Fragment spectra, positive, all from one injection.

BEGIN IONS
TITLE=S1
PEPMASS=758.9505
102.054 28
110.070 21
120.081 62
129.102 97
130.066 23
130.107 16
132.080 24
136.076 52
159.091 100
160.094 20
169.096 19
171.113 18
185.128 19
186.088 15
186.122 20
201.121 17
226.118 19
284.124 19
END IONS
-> Fragments with one fitting formula: 159.091 C10H11N2+, 136.076 C8H10NO+, 132.080 C9H10N+, 102.054 C4H8NO2+. Formula: undetermined. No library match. Retention 7.1 min.

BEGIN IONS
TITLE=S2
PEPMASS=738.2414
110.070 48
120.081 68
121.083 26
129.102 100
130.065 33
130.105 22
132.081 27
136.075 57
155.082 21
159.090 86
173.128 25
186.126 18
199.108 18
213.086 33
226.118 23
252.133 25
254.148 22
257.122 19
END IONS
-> Fragments with one fitting formula: 132.081 C9H10N+, 130.065 C9H8N+. Formula: undetermined. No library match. Retention 7.1 min.

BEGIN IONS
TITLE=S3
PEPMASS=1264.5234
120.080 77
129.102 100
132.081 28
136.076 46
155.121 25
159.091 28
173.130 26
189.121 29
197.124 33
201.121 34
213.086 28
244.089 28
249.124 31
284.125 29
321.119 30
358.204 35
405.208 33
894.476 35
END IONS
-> Fragments with one fitting formula: 136.076 C8H10NO+, 132.081 C9H10N+. Formula: undetermined. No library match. Retention 7.1 min.

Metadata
Source: Homo sapiens
Mass spectrometer: maXis
Study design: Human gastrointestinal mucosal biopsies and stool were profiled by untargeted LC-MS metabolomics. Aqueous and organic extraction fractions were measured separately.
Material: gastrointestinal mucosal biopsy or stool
Method: aqueous extract, maXis
Title: Human dataset
Keywords: Human, Gastrointestinal tract
MassIVE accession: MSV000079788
